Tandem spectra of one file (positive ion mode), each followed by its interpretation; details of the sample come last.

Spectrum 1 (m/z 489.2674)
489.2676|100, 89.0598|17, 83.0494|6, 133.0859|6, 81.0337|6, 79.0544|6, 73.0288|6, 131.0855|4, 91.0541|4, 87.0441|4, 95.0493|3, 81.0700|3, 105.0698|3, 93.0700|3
Fragments with one fitting formula: 131.0855 C10H11+, 105.0698 C8H9+, 93.0700 C7H9+, 91.0541 C7H7+, 89.0598 C4H9O2+, 87.0441 C4H7O2+, 81.0700 C6H9+, 79.0544 C6H7+, 73.0288 C3H5O2+. Ranked ion formulas (unconfirmed): C24H41O10+ 0.44. Retention 253 s.

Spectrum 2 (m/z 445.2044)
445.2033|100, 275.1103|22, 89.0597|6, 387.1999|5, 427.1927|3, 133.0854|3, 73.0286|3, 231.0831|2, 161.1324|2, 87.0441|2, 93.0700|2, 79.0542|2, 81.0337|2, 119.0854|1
Ion C19H34NaO10+, likely [M+Na]+ of C19H34O10; structure open. A better scan would help confirm this. Retention 235 s.
Annotated peaks: 73.0286: C3H5O2+ | 79.0542: C6H7+ | 81.0337: C5H5O+ | 87.0441: C4H7O2+ | 89.0597: C4H9O2+ | 93.0700: C7H9+ | 119.0854: C9H11+ | 161.1324: C12H17+ | 231.0831: C8H16NaO6+ | 275.1103: C10H20NaO7+ | 427.1927: C19H32NaO9+ (loss of H2O) | 445.2033: precursor

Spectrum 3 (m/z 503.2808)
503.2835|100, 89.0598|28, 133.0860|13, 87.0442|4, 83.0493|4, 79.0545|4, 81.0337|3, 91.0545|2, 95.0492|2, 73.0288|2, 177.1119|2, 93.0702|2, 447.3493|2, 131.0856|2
Fragments with one fitting formula: 131.0856 C10H11+, 93.0702 C7H9+, 91.0545 C7H7+, 89.0598 C4H9O2+, 87.0442 C4H7O2+, 79.0545 C6H7+, 73.0288 C3H5O2+. Retention 253 s.

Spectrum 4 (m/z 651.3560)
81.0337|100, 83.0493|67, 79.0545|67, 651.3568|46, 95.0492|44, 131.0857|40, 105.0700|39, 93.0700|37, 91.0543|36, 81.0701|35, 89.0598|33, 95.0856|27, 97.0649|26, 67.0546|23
Ion C29H56NaO14+, likely [M+Na]+ of C29H56O14; structure open. This ion alone may not settle the call. Retention 247 s.
Annotated peaks: 67.0546: C5H7+ | 79.0545: C6H7+ | 81.0337: C5H5O+ | 81.0701: C6H9+ | 83.0493: C5H7O+ | 89.0598: C4H9O2+ | 91.0543: C7H7+ | 93.0700: C7H9+ | 95.0492: C6H7O+ | 95.0856: C7H11+ | 97.0649: C6H9O+ | 105.0700: C8H9+ | 131.0857: C10H11+ | 651.3568: precursor

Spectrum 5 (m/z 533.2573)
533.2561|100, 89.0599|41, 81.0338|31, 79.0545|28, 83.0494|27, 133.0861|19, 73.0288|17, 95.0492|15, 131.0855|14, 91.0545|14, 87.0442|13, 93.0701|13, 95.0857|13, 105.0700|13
Fragments with one fitting formula: 131.0855 C10H11+, 105.0700 C8H9+, 95.0857 C7H11+, 93.0701 C7H9+, 91.0545 C7H7+, 89.0599 C4H9O2+, 87.0442 C4H7O2+, 83.0494 C5H7O+, 81.0338 C5H5O+, 79.0545 C6H7+, 73.0288 C3H5O2+. Ranked ion formulas (unconfirmed): C25H41O12+ 0.29; C20H41N2O14+ 0.16. Retention 242 s.

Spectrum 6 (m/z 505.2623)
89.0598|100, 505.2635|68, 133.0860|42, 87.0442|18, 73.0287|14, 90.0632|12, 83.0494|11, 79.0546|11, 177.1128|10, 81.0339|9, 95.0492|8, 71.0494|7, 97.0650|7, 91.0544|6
Tentative composition C22H42NaO11+. This ion alone may not settle the call. Retention 222 s.
Annotated peaks: 71.0494: C4H7O+ | 73.0287: C3H5O2+ | 79.0546: C6H7+ | 81.0339: C5H5O+ | 83.0494: C5H7O+ | 87.0442: C4H7O2+ | 89.0598: C4H9O2+ | 91.0544: C7H7+ | 95.0492: C6H7O+ | 97.0650: C6H9O+ | 505.2635: precursor

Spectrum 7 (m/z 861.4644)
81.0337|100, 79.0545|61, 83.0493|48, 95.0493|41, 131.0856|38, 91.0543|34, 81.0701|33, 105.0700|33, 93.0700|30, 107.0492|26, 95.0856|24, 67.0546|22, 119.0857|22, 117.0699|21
Fragments with one fitting formula: 131.0856 C10H11+, 119.0857 C9H11+, 117.0699 C9H9+, 105.0700 C8H9+, 95.0856 C7H11+, 93.0700 C7H9+, 91.0543 C7H7+, 81.0701 C6H9+, 79.0545 C6H7+, 67.0546 C5H7+. Retention 218 s.

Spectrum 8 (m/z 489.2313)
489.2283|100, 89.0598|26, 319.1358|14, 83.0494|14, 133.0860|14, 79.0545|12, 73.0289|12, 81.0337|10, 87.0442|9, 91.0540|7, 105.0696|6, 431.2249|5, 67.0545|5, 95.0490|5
Ion C21H38NaO11+, likely [M+Na]+ of C21H38O11; structure open. A better scan would help confirm this. Retention 239 s.
Annotated peaks: 67.0545: C5H7+ | 73.0289: C3H5O2+ | 79.0545: C6H7+ | 81.0337: C5H5O+ | 83.0494: C5H7O+ | 87.0442: C4H7O2+ | 89.0598: C4H9O2+ | 91.0540: C7H7+ | 95.0490: C6H7O+ | 105.0696: C8H9+ | 319.1358: C12H24NaO8+ | 431.2249: C19H36NaO9+ (loss of C2H2O2) | 489.2283: precursor

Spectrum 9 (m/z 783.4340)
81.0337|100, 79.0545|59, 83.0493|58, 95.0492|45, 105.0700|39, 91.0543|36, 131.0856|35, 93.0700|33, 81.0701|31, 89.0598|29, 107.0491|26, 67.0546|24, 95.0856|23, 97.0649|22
Ion C35H68NaO17+, likely [M+Na]+ of C35H68O17; structure open. This ion alone may not settle the call. Retention 253 s.
Annotated peaks: 67.0546: C5H7+ | 79.0545: C6H7+ | 81.0337: C5H5O+ | 81.0701: C6H9+ | 83.0493: C5H7O+ | 89.0598: C4H9O2+ | 91.0543: C7H7+ | 93.0700: C7H9+ | 95.0492: C6H7O+ | 95.0856: C7H11+ | 97.0649: C6H9O+ | 105.0700: C8H9+ | 107.0491: C7H7O+ | 131.0856: C10H11+

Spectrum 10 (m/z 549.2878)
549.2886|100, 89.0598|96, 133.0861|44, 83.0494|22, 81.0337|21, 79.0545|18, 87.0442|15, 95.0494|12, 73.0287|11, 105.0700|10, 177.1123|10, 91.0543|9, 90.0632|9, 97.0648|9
[M+Na]+ of C24H46O12; best candidate, uncertain: O=C(CCCCCCC(=O)OCCOCCOCCOCCO)OCCOCCOCCOCCO. This ion alone may not settle the call. Retention 225 s.
Annotated peaks: 73.0287: C3H5O2+ | 79.0545: C6H7+ | 81.0337: C5H5O+ | 83.0494: C5H7O+ | 87.0442: C4H7O2+ | 89.0598: C4H9O2+ | 91.0543: C7H7+ | 95.0494: C6H7O+ | 97.0648: C6H9O+ | 105.0700: C8H9+ | 549.2886: precursor

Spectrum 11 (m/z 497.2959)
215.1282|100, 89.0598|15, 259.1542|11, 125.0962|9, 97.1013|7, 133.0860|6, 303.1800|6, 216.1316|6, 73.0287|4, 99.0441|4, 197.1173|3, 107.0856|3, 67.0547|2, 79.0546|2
Ion C23H45O11+, likely [M+H]+ of C23H44O11; structure open. Retention 238 s.
Structure candidates for C23H44O11 [M+H]+, most likely first: 0.08 O=C(CCCCCCCC(=O)OCCOCCOCCOCCO)OCCOCCOCCO (in silico) | 0.05 O=C(O)CCCCCCCC(=O)OCCOCCOCCOCCOCCOCCOCCO (in silico) | 0.87 not listed
Annotated peaks: 73.0287: C3H5O2+ | 89.0598: C4H9O2+ | 97.1013: C7H13+ | 125.0962: C8H13O+ | 215.1282: C11H19O4+ | 259.1542: C13H23O5+ | 303.1800: C15H27O6+

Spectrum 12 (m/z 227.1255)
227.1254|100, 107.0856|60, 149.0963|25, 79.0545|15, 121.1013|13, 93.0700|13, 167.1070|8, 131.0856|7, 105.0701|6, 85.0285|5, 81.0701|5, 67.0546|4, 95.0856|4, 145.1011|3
Tentative composition C10H20NaO4+. Retention 252 s.
Annotated peaks: 67.0546: C5H7+ | 79.0545: C6H7+ | 81.0701: C6H9+ | 85.0285: C4H5O2+ | 93.0700: C7H9+ | 95.0856: C7H11+ | 105.0701: C8H9+ | 107.0856: C8H11+ | 121.1013: C9H13+ | 131.0856: C10H11+ (loss of H9NaO4) | 149.0963: C10H13O+ (loss of H7NaO3) | 167.1070: C10H15O2+ (loss of H5NaO2) | 227.1254: precursor

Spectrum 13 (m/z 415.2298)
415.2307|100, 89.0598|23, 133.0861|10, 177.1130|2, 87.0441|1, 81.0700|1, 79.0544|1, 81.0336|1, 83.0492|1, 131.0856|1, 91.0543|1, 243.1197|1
Tentative composition C21H35O8+. A better scan would help confirm this. Retention 245 s.
Annotated peaks: 79.0544: C6H7+ | 81.0336: C5H5O+ | 81.0700: C6H9+ | 83.0492: C5H7O+ | 87.0441: C4H7O2+ | 89.0598: C4H9O2+ | 415.2307: precursor

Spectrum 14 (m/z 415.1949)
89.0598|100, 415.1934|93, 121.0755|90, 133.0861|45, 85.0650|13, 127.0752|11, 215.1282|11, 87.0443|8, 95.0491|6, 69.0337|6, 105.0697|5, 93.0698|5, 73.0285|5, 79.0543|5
Fragments with one fitting formula: 121.0755 C7H9N2+, 105.0697 C8H9+, 93.0698 C7H9+, 89.0598 C4H9O2+, 87.0443 C4H7O2+, 79.0543 C6H7+, 73.0285 C3H5O2+. Retention 255 s.

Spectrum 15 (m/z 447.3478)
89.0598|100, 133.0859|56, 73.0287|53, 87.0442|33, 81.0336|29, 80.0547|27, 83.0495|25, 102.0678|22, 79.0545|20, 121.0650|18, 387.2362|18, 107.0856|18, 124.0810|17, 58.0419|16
Fragments with one fitting formula: 107.0856 C8H11+, 89.0598 C4H9O2+, 87.0442 C4H7O2+, 83.0495 C5H7O+, 79.0545 C6H7+, 73.0287 C3H5O2+. Retention 247 s.

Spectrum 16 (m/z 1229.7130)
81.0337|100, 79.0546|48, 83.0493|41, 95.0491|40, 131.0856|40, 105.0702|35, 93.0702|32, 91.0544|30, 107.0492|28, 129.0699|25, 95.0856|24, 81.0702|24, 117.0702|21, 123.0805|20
Ion C56H109O28+, likely [2M+H]+ of C28H54O14; structure open. This ion alone may not settle the call. Retention 224 s.
Annotated peaks: 79.0546: C6H7+ | 81.0337: C5H5O+ | 81.0702: C6H9+ | 83.0493: C5H7O+ | 91.0544: C7H7+ | 93.0702: C7H9+ | 95.0491: C6H7O+ | 95.0856: C7H11+ | 105.0702: C8H9+ | 107.0492: C7H7O+ | 117.0702: C9H9+ | 123.0805: C8H11O+ | 129.0699: C10H9+ | 131.0856: C10H11+

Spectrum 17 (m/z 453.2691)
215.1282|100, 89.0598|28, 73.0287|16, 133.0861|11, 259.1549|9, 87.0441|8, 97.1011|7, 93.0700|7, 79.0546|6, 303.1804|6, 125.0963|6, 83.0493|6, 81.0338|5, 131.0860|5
Ion C21H41O10+, likely [M+H]+ of C21H40O10; structure open. Retention 236 s.
Structure candidates for C21H40O10 [M+H]+, most likely first: 0.09 O=C(CCCCCCCC(=O)OCCOCCOCCO)OCCOCCOCCO (in silico) | 0.07 O=C(CCCCCCCC(=O)OCCOCCOCCOCCO)OCCOCCO (in silico) | 0.84 not listed
Annotated peaks: 73.0287: C3H5O2+ | 79.0546: C6H7+ | 81.0338: C5H5O+ | 83.0493: C5H7O+ | 87.0441: C4H7O2+ | 89.0598: C4H9O2+ | 93.0700: C7H9+ | 97.1011: C7H13+ | 125.0963: C8H13O+ | 131.0860: C10H11+ | 215.1282: C11H19O4+ | 259.1549: C13H23O5+ | 303.1804: C15H27O6+

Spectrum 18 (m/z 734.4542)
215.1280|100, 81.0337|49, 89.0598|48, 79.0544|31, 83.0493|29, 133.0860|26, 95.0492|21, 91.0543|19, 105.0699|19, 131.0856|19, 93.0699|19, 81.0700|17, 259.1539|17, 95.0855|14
Ion C33H68NO16+, likely [M+NH4]+ of C33H64O16; structure open. A better scan would help confirm this. Retention 251 s.
Annotated peaks: 79.0544: C6H7+ | 81.0337: C5H5O+ | 81.0700: C6H9+ | 83.0493: C5H7O+ | 89.0598: C4H9O2+ | 91.0543: C7H7+ | 93.0699: C7H9+ | 95.0492: C6H7O+ | 95.0855: C7H11+ | 105.0699: C8H9+ | 131.0856: C10H11+ | 215.1280: C11H19O4+ | 259.1539: C13H23O5+

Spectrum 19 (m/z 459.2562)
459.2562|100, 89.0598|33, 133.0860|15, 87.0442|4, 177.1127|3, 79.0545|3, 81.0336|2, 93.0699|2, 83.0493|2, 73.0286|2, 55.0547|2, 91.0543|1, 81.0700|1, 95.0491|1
Fragments with one fitting formula: 93.0699 C7H9+, 89.0598 C4H9O2+, 87.0442 C4H7O2+, 79.0545 C6H7+, 73.0286 C3H5O2+. Retention 248 s.

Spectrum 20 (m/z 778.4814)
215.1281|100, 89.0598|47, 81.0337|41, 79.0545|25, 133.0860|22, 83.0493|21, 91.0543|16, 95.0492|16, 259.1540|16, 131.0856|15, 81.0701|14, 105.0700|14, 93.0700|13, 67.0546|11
Ion C35H72NO17+, likely [M+NH4]+ of C35H68O17; structure open. Retention 252 s.
Structure candidates for C35H68O17 [M+NH4]+, most likely first: 0.22 O=C(O)CCCCCCCC(=O)OCCOCCOCCOCCOCCOCCOCCOCCOCCOCCOCCOCCOCCO (in silico) | 0.78 not listed
Annotated peaks: 67.0546: C5H7+ | 79.0545: C6H7+ | 81.0337: C5H5O+ | 81.0701: C6H9+ | 83.0493: C5H7O+ | 89.0598: C4H9O2+ | 91.0543: C7H7+ | 93.0700: C7H9+ | 95.0492: C6H7O+ | 105.0700: C8H9+ | 131.0856: C10H11+ | 215.1281: C11H19O4+ | 259.1540: C13H23O5+

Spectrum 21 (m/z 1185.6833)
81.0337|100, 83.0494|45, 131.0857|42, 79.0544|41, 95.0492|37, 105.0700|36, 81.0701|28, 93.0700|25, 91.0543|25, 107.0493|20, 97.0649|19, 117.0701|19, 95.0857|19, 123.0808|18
Tentative composition C52H106NaO27+. This ion alone may not settle the call. Retention 222 s.
Annotated peaks: 79.0544: C6H7+ | 81.0337: C5H5O+ | 81.0701: C6H9+ | 83.0494: C5H7O+ | 91.0543: C7H7+ | 93.0700: C7H9+ | 95.0492: C6H7O+ | 95.0857: C7H11+ | 97.0649: C6H9O+ | 105.0700: C8H9+ | 107.0493: C7H7O+ | 117.0701: C9H9+ | 123.0808: C8H11O+ | 131.0857: C10H11+

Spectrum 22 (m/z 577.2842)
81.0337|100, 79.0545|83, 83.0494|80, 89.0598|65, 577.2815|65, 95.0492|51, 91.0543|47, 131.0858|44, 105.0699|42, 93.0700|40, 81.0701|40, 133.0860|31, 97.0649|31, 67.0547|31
Ion C25H46NaO13+, likely [M+Na]+ of C25H46O13; structure open. This ion alone may not settle the call. Retention 245 s.
Annotated peaks: 67.0547: C5H7+ | 79.0545: C6H7+ | 81.0337: C5H5O+ | 81.0701: C6H9+ | 83.0494: C5H7O+ | 89.0598: C4H9O2+ | 91.0543: C7H7+ | 93.0700: C7H9+ | 95.0492: C6H7O+ | 97.0649: C6H9O+ | 105.0699: C8H9+ | 131.0858: C10H11+ | 577.2815: precursor

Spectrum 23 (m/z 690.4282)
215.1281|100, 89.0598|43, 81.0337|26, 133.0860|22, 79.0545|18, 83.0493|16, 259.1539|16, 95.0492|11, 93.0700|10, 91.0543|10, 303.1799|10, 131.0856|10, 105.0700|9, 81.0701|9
Fragments with one fitting formula: 131.0856 C10H11+, 105.0700 C8H9+, 93.0700 C7H9+, 91.0543 C7H7+, 89.0598 C4H9O2+, 81.0701 C6H9+, 79.0545 C6H7+. Ranked ion formulas (unconfirmed): C31H64NO15+ 0.16. Retention 249 s.

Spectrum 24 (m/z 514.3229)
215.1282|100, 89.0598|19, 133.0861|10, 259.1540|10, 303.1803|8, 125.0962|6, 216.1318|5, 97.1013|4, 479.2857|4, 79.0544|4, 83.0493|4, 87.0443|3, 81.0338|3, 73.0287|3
Ion C23H48NO11+, likely [M+NH4]+ of C23H44O11; structure open. Retention 239 s.
Annotated peaks: 89.0598: C4H9O2+ | 97.1013: C7H13+ | 125.0962: C8H13O+ | 215.1282: C11H19O4+ | 259.1540: C13H23O5+

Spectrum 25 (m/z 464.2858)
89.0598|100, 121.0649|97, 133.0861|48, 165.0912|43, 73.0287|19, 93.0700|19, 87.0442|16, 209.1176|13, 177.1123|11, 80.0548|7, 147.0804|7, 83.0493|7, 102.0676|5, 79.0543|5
[M+NH4]+ of C22H38O9; best candidate, uncertain: OCCOCCOCCOCCOCCOCCOCCOCCOc1ccccc1. Retention 244 s.
Structure candidates for C22H38O9 [M+NH4]+, most likely first: 0.57 OCCOCCOCCOCCOCCOCCOCCOCCOc1ccccc1 | 0.03 C#CCOCCOCCOCCOCCOCCOCCOCCOCCOCC#C | 0.40 not listed
Annotated peaks: 73.0287: C3H5O2+ | 79.0543: C6H7+ | 83.0493: C5H7O+ | 87.0442: C4H7O2+ | 89.0598: C4H9O2+ | 93.0700: C7H9+ | 121.0649: C8H9O+ | 147.0804: C10H11O+ | 165.0912: C10H13O2+ | 209.1176: C12H17O3+

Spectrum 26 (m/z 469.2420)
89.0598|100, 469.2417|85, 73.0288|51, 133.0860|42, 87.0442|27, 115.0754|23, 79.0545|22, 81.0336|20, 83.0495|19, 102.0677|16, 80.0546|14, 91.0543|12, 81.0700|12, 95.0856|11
Ion C22H38NaO9+, likely [M+Na]+ of C22H38O9; structure open. This ion alone may not settle the call. Retention 245 s.
Annotated peaks: 73.0288: C3H5O2+ | 79.0545: C6H7+ | 81.0336: C5H5O+ | 81.0700: C6H9+ | 83.0495: C5H7O+ | 87.0442: C4H7O2+ | 89.0598: C4H9O2+ | 91.0543: C7H7+ | 95.0856: C7H11+ | 115.0754: C6H11O2+ | 469.2417: precursor

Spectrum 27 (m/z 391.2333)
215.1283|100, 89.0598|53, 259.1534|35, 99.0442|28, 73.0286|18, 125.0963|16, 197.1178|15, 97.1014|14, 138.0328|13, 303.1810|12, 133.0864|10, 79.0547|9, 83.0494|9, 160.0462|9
Ion C19H35O8+, likely [M+H]+ of C19H34O8; structure open. Retention 232 s.
Structure candidates for C19H34O8 [M+H]+, most likely first: 0.19 O=C1CCCCCCCC(=O)OCCOCCOCCOCCOCCO1 (in silico) | 0.81 not listed
Annotated peaks: 73.0286: C3H5O2+ | 79.0547: C6H7+ | 83.0494: C5H7O+ | 89.0598: C4H9O2+ | 97.1014: C7H13+ | 99.0442: C5H7O2+ | 125.0963: C8H13O+ | 197.1178: C11H17O3+ | 215.1283: C11H19O4+ | 259.1534: C13H23O5+ | 303.1810: C15H27O6+ (loss of C4H8O2)

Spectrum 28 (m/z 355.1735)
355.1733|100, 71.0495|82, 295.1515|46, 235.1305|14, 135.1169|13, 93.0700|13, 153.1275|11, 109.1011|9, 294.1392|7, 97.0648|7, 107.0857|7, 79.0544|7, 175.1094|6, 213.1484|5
Ion C16H28NaO7+, likely [M+Na]+ of C16H28O7; structure open. Retention 251 s.
Annotated peaks: 71.0495: C4H7O+ | 79.0544: C6H7+ | 93.0700: C7H9+ | 97.0648: C6H9O+ | 107.0857: C8H11+ | 109.1011: C8H13+ | 135.1169: C10H15+ | 153.1275: C10H17O+ | 175.1094: C10H16NaO+ | 213.1484: C12H21O3+ | 235.1305: C12H20NaO3+ | 295.1515: C14H24NaO5+ (loss of C2H4O2) | 355.1733: precursor

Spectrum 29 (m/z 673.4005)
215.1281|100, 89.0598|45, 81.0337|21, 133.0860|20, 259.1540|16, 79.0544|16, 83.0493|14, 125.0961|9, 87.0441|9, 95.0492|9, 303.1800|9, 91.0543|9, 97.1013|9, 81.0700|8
Tentative composition C31H61O15+. Retention 248 s.
Structure candidates for C31H60O15 [M+H]+, most likely first: 0.21 O=C(O)CCCCCCCC(=O)OCCOCCOCCOCCOCCOCCOCCOCCOCCOCCOCCO (in silico) | 0.79 not listed
Annotated peaks: 79.0544: C6H7+ | 81.0337: C5H5O+ | 81.0700: C6H9+ | 83.0493: C5H7O+ | 87.0441: C4H7O2+ | 89.0598: C4H9O2+ | 91.0543: C7H7+ | 95.0492: C6H7O+ | 97.1013: C7H13+ | 125.0961: C8H13O+ | 215.1281: C11H19O4+ | 259.1540: C13H23O5+ | 303.1800: C15H27O6+

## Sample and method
Acquired on: Q Exactive
Study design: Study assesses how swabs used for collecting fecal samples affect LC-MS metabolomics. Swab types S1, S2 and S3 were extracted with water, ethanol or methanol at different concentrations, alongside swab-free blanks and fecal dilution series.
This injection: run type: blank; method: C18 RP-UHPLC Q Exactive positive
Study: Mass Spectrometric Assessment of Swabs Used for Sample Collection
